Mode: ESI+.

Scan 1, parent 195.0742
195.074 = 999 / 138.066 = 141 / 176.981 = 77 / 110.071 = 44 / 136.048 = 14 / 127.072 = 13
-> Composition C7H12N2NaO3+; not identified further. Another ion of the same compound would help confirm this. tR 1.3 min.

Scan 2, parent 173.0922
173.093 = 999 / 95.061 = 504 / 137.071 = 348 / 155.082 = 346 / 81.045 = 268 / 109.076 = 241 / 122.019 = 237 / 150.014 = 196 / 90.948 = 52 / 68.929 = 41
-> [M+H]+ of C7H12N2O3; best candidate, uncertain: 4-(1H-imidazol-5-yl)butane-1,2,3-triol, OCC(O)C(O)Cc1cnc[nH]1. Estimated probability 0.61. tR 1.3 min.
Peak formulas, by exact mass: 81.045: C4H5N2+ (loss of C3H8O3); 95.061: C5H7N2+ (loss of C2H6O3); 109.076: C6H9N2+ (loss of CH2O2 + H2O); 137.071: C7H9N2O+ (loss of 2 H2O); 155.082: C7H11N2O2+ (loss of H2O); 173.093: C7H13N2O3+ precursor
Structure candidates for C7H12N2O3 [M+H]+, most likely first: 4-(1H-imidazol-5-yl)butane-1,2,3-triol, OCC(O)C(O)Cc1cnc[nH]1 (0.61); something else (0.39)

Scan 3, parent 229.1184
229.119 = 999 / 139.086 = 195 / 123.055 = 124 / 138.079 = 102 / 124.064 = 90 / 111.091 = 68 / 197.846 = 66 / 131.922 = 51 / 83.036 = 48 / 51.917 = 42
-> Ion formula probably C10H17N2O4+. Estimated probability 0.73. tR 1.3 min.
Peak formulas, by exact mass: 111.091: C6H11N2+; 123.055: C6H7N2O+; 124.064: C6H8N2O+•; 138.079: C7H10N2O+•; 139.086: C7H11N2O+ (loss of C3H6O3); 229.119: C10H17N2O4+ precursor

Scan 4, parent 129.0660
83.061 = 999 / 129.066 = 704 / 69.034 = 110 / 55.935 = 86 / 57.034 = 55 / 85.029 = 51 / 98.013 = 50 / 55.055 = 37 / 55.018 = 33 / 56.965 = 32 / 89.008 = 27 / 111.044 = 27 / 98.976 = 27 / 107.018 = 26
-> C5H9N2O2+; most likely C5H8N2O2 as [M+H]+. No structure assigned. Class: Carboxylic acids and derivatives. Estimated probability 0.85. tR 1.4 min.
Peak formulas, by exact mass: 57.034: C3H5O+ (loss of C2H4N2O); 69.034: C4H5O+ (loss of CH4N2O); 83.061: C4H7N2+ (loss of CH2O2); 85.029: C4H5O2+ (loss of CH4N2); 129.066: C5H9N2O2+ precursor
Structure candidates for C5H8N2O2 [M+H]+, most likely first: 1,4,5,6-tetrahydropyridazine-6-carboxylic acid, O=C(O)C1CCC=NN1 (0.09); 3-methyl-4,5-dihydro-1H-pyrazole-5-carboxylic acid, CC1=NNC(C(=O)O)C1 (0.08); 1,2,5,6-tetrahydropyrimidine-6-carboxylic acid, O=C(O)C1CC=NCN1 (0.07); 2-Amino-4-cyanobutanoic acid, N#CCCC(N)C(=O)O (0.06); something else (0.70)

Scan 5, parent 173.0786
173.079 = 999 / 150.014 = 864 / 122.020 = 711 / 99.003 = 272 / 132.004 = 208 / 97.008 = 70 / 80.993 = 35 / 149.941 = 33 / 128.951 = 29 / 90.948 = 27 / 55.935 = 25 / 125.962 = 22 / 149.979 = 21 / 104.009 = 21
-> Ion formula probably C6H14NaO4+. This spectrum alone may not be enough to confirm it. Some main peaks are unassigned, so the spectrum may be mixed. tR 4.5 min.

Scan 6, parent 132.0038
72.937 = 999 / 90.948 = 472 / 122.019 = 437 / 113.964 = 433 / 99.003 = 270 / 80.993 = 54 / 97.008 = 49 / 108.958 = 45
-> Likely inorganic or metal-containing ion. Estimated probability 0.80. tR 4.6 min.

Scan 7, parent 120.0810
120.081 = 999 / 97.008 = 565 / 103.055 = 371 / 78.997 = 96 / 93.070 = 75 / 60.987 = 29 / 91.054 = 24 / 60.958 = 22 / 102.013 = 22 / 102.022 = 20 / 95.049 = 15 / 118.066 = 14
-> Composition C8H10N+; not identified further. tR 4.9 min.

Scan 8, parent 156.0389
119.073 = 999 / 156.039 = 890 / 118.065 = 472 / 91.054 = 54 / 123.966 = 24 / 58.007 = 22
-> No confident formula. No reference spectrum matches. tR 6.7 min.

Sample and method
Source: Camellia sinensis
Mass spectrometer: Thermo Q-Exactive Focus
Preparation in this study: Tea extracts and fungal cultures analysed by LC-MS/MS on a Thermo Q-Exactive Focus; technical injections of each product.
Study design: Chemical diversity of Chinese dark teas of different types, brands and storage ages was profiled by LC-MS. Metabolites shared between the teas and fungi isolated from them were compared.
Material: dark tea leaves
Project: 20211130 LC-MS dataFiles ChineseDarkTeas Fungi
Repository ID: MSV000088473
